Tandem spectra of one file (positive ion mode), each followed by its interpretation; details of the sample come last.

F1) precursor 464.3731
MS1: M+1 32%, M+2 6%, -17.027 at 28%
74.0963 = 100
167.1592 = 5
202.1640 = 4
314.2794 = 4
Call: Tentative composition C28H50NO4+. Retention 1.2 min. Energy setting: 30.
Annotated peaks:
74.0963 = C4H12N+

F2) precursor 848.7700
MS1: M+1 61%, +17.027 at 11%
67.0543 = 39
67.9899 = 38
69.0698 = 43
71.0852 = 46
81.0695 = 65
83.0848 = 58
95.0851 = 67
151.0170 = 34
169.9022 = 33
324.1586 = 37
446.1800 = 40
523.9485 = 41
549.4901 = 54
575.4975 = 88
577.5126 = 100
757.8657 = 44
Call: The ion is C53H102NO6+. Retention 1.2 min. Energy setting: 30.

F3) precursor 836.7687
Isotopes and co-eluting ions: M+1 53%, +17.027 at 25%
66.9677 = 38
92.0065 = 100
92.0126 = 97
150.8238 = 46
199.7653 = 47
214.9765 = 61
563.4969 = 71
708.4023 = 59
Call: Tentative composition C52H102NO6+. Some main peaks are unassigned, so the spectrum may be mixed. Retention 1.3 min. Energy setting: 30.

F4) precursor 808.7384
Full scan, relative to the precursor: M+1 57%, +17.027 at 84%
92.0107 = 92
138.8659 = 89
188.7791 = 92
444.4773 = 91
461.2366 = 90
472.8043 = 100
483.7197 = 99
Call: Tentative composition C50H98NO6+. Some main peaks are unassigned, so the spectrum may be mixed. Retention 1.3 min. Energy setting: 30.

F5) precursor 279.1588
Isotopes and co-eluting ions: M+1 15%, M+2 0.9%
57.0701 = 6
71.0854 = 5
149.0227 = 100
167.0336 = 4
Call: [M+H]+ of C16H22O4; best candidate, uncertain: MEHP, CCCCC(CC)COC(=O)c1ccccc1C(=O)O. Retention 1.3 min. Energy setting: 30.
Annotated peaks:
57.0701 = C4H9+
71.0854 = C5H11+
149.0227 = C8H5O3+ (loss of C8H18O)
167.0336 = C8H7O4+ (loss of C8H16)
Possible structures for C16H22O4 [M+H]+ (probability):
MEHP, CCCCC(CC)COC(=O)c1ccccc1C(=O)O 66%
Octyl hydrogen phthalate, CCCCCCCCOC(=O)c1ccccc1C(=O)O 4%
not listed 30%

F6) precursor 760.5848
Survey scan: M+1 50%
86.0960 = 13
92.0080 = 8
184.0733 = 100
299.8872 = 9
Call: Likely formula C42H82NO8P ([M+H]+, ion C42H83NO8P+). Likely class: Glycerophospholipids. Retention 1.3 min. Energy setting: 30.
Annotated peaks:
86.0960 = C5H12N+
184.0733 = C5H15NO4P+

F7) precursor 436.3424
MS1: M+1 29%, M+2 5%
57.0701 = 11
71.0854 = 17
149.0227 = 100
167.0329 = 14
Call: Likely formula C26H42O4 ([M+NH4]+, ion C26H46NO4+). Likely class: Benzene and substituted derivatives. Retention 1.3 min. Energy setting: 30.
Annotated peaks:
57.0701 = C4H9+
71.0854 = C5H11+
149.0227 = C8H5O3+
167.0329 = C8H7O4+
Possible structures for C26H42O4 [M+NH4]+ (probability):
Dinonyl phthalate, CCCCCCCCCOC(=O)c1ccccc1C(=O)OCCCCCCCCC 11%
Octyl decyl phthalate, CCCCCCCCCCOC(=O)c1ccccc1C(=O)OCCCCCCCC 5%
1-O-heptyl 2-O-undecyl benzene-1,2-dicarboxylate, CCCCCCCCCCCOC(=O)c1ccccc1C(=O)OCCCCCCC 4%
bis(2-ethylheptyl) benzene-1,2-dicarboxylate, CCCCCC(CC)COC(=O)c1ccccc1C(=O)OCC(CC)CCCCC 3%
not listed 77%

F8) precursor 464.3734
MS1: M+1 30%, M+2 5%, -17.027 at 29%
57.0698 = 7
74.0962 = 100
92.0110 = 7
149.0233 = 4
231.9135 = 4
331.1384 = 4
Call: Tentative composition C28H50NO4+. Retention 1.3 min. Energy setting: 30.
Annotated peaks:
57.0698 = C4H9+
74.0962 = C4H12N+
149.0233 = C8H5O3+

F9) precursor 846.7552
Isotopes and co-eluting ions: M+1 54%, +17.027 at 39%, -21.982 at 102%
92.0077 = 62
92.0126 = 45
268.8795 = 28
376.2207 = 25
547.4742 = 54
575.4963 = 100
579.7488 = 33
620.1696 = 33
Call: The ion is C53H100NO6+. A better scan would help confirm this. Retention 1.4 min. Energy setting: 30.

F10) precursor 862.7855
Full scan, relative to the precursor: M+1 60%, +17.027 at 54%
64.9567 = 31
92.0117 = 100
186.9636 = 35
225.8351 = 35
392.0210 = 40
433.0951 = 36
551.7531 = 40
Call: The ion is C54H104NO6+. A better scan would help confirm this. Retention 1.4 min. Energy setting: 30.

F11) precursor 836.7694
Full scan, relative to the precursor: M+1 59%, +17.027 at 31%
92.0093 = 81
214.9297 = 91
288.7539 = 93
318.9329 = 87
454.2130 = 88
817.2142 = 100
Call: Tentative composition C52H102NO6+. Some main peaks are unassigned, so the spectrum may be mixed. Retention 1.4 min. Energy setting: 30.

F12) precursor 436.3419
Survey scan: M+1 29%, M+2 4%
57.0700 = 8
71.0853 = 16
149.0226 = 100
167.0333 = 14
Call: Likely formula C26H42O4 ([M+NH4]+, ion C26H46NO4+). Retention 1.4 min. Energy setting: 30.
Annotated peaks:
57.0700 = C4H9+
71.0853 = C5H11+
149.0226 = C8H5O3+
167.0333 = C8H7O4+
Possible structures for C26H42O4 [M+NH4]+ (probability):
Dinonyl phthalate, CCCCCCCCCOC(=O)c1ccccc1C(=O)OCCCCCCCCC 11%
Octyl decyl phthalate, CCCCCCCCCCOC(=O)c1ccccc1C(=O)OCCCCCCCC 5%
1-O-heptyl 2-O-undecyl benzene-1,2-dicarboxylate, CCCCCCCCCCCOC(=O)c1ccccc1C(=O)OCCCCCCC 4%
bis(2-ethylheptyl) benzene-1,2-dicarboxylate, CCCCCC(CC)COC(=O)c1ccccc1C(=O)OCC(CC)CCCCC 3%
not listed 77%

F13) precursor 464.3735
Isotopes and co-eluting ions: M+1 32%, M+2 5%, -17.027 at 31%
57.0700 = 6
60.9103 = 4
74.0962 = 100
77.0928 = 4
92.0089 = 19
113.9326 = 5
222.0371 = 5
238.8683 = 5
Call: Tentative composition C28H50NO4+. A better scan would help confirm this. Retention 1.5 min. Energy setting: 30.
Annotated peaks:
57.0700 = C4H9+
74.0962 = C4H12N+

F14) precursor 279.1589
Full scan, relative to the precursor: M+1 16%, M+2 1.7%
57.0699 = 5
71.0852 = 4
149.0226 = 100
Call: [M+H]+ of C16H22O4; best candidate, uncertain: MEHP, CCCCC(CC)COC(=O)c1ccccc1C(=O)O. Likely class: Benzene and substituted derivatives. Retention 1.5 min. Energy setting: 30.
Annotated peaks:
57.0699 = C4H9+
71.0852 = C5H11+
149.0226 = C8H5O3+ (loss of C8H18O)
Possible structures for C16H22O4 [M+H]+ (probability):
MEHP, CCCCC(CC)COC(=O)c1ccccc1C(=O)O 65%
Octyl hydrogen phthalate, CCCCCCCCOC(=O)c1ccccc1C(=O)O 4%
not listed 31%

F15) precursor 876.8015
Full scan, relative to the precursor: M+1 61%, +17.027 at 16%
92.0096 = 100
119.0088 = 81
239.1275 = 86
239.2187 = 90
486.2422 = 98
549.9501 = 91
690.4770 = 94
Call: Tentative composition C55H106NO6+. Retention 1.5 min. Energy setting: 30.

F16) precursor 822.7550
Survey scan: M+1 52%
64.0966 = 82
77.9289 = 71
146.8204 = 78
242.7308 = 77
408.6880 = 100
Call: The ion is C51H100NO6+. A better scan would help confirm this. Some main peaks are unassigned, so the spectrum may be mixed. Retention 1.5 min. Energy setting: 30.

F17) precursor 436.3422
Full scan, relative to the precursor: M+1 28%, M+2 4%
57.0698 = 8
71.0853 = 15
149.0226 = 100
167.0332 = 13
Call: Likely formula C26H42O4 ([M+NH4]+, ion C26H46NO4+). Retention 1.5 min. Energy setting: 30.
Annotated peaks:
57.0698 = C4H9+
71.0853 = C5H11+
149.0226 = C8H5O3+
167.0332 = C8H7O4+
Possible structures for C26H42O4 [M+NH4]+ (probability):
Dinonyl phthalate, CCCCCCCCCOC(=O)c1ccccc1C(=O)OCCCCCCCCC 11%
Octyl decyl phthalate, CCCCCCCCCCOC(=O)c1ccccc1C(=O)OCCCCCCCC 5%
1-O-heptyl 2-O-undecyl benzene-1,2-dicarboxylate, CCCCCCCCCCCOC(=O)c1ccccc1C(=O)OCCCCCCC 4%
bis(2-ethylheptyl) benzene-1,2-dicarboxylate, CCCCCC(CC)COC(=O)c1ccccc1C(=O)OCC(CC)CCCCC 3%
not listed 77%

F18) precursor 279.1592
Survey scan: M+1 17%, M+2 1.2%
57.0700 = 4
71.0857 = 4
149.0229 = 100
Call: [M+H]+ of C16H22O4; best candidate, uncertain: MEHP, CCCCC(CC)COC(=O)c1ccccc1C(=O)O. Retention 1.6 min. Energy setting: 30.
Annotated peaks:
57.0700 = C4H9+
71.0857 = C5H11+
149.0229 = C8H5O3+ (loss of C8H18O)
Possible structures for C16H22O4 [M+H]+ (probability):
MEHP, CCCCC(CC)COC(=O)c1ccccc1C(=O)O 65%
Octyl hydrogen phthalate, CCCCCCCCOC(=O)c1ccccc1C(=O)O 4%
not listed 31%

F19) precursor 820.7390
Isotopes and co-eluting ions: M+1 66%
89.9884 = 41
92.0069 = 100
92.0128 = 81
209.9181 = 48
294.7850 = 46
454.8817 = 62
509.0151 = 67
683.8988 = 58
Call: The ion is C51H98NO6+. A better scan would help confirm this. Some main peaks are unassigned, so the spectrum may be mixed. Retention 1.6 min. Energy setting: 30.

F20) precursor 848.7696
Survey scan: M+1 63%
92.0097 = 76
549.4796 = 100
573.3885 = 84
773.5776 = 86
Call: Tentative composition C53H102NO6+. Retention 1.6 min. Energy setting: 30.

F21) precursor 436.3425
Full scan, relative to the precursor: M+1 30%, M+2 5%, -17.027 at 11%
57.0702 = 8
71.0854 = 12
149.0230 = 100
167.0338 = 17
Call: Likely formula C26H42O4 ([M+NH4]+, ion C26H46NO4+). Retention 1.7 min. Energy setting: 30.
Annotated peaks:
57.0702 = C4H9+
71.0854 = C5H11+
149.0230 = C8H5O3+
167.0338 = C8H7O4+
Possible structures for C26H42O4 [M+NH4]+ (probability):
Dinonyl phthalate, CCCCCCCCCOC(=O)c1ccccc1C(=O)OCCCCCCCCC 11%
Octyl decyl phthalate, CCCCCCCCCCOC(=O)c1ccccc1C(=O)OCCCCCCCC 5%
1-O-heptyl 2-O-undecyl benzene-1,2-dicarboxylate, CCCCCCCCCCCOC(=O)c1ccccc1C(=O)OCCCCCCC 4%
bis(2-ethylheptyl) benzene-1,2-dicarboxylate, CCCCCC(CC)COC(=O)c1ccccc1C(=O)OCC(CC)CCCCC 3%
not listed 77%

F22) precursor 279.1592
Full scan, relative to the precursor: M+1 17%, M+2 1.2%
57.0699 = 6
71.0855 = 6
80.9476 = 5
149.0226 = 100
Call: [M+H]+ of C16H22O4; best candidate, uncertain: MEHP, CCCCC(CC)COC(=O)c1ccccc1C(=O)O. Retention 1.7 min. Energy setting: 30.
Annotated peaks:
57.0699 = C4H9+
71.0855 = C5H11+
149.0226 = C8H5O3+ (loss of C8H18O)
Possible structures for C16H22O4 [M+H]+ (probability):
MEHP, CCCCC(CC)COC(=O)c1ccccc1C(=O)O 65%
Octyl hydrogen phthalate, CCCCCCCCOC(=O)c1ccccc1C(=O)O 4%
not listed 31%

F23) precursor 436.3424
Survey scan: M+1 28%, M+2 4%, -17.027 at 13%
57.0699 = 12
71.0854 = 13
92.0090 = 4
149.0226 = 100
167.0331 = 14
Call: Likely formula C26H42O4 ([M+NH4]+, ion C26H46NO4+). Retention 1.8 min. Energy setting: 30.
Annotated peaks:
57.0699 = C4H9+
71.0854 = C5H11+
149.0226 = C8H5O3+
167.0331 = C8H7O4+
Possible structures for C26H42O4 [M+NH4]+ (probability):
Dinonyl phthalate, CCCCCCCCCOC(=O)c1ccccc1C(=O)OCCCCCCCCC 11%
Octyl decyl phthalate, CCCCCCCCCCOC(=O)c1ccccc1C(=O)OCCCCCCCC 5%
1-O-heptyl 2-O-undecyl benzene-1,2-dicarboxylate, CCCCCCCCCCCOC(=O)c1ccccc1C(=O)OCCCCCCC 4%
bis(2-ethylheptyl) benzene-1,2-dicarboxylate, CCCCCC(CC)COC(=O)c1ccccc1C(=O)OCC(CC)CCCCC 3%
not listed 77%

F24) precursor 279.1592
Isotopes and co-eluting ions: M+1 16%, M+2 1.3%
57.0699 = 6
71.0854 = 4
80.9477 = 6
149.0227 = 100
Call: [M+H]+ of C16H22O4; best candidate, uncertain: MEHP, CCCCC(CC)COC(=O)c1ccccc1C(=O)O. Likely class: Benzene and substituted derivatives. Retention 1.8 min. Energy setting: 30.
Annotated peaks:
57.0699 = C4H9+
71.0854 = C5H11+
149.0227 = C8H5O3+ (loss of C8H18O)
Possible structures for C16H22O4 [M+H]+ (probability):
MEHP, CCCCC(CC)COC(=O)c1ccccc1C(=O)O 65%
Octyl hydrogen phthalate, CCCCCCCCOC(=O)c1ccccc1C(=O)O 4%
not listed 31%

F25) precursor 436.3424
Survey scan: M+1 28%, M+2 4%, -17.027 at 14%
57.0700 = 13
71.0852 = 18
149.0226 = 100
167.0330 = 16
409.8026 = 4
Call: Likely formula C26H42O4 ([M+NH4]+, ion C26H46NO4+). Retention 1.9 min. Energy setting: 30.
Annotated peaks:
57.0700 = C4H9+
71.0852 = C5H11+
149.0226 = C8H5O3+
167.0330 = C8H7O4+
Possible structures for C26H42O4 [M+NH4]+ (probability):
Dinonyl phthalate, CCCCCCCCCOC(=O)c1ccccc1C(=O)OCCCCCCCCC 11%
Octyl decyl phthalate, CCCCCCCCCCOC(=O)c1ccccc1C(=O)OCCCCCCCC 5%
1-O-heptyl 2-O-undecyl benzene-1,2-dicarboxylate, CCCCCCCCCCCOC(=O)c1ccccc1C(=O)OCCCCCCC 4%
bis(2-ethylheptyl) benzene-1,2-dicarboxylate, CCCCCC(CC)COC(=O)c1ccccc1C(=O)OCC(CC)CCCCC 3%
not listed 77%

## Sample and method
Organism or sample type: Mus musculus
Mass spectrometer: Thermo Q Exactive Orbitrap
Material: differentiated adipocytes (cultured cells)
Strain: 3T3-L1
Treatment: branched-chain fatty acid mix (iso-FA 16:0, iso-FA 17:0, anteiso-FA 17:0)
Time: 96 h
Genotype: wild type
Dose: 100 uM
Project: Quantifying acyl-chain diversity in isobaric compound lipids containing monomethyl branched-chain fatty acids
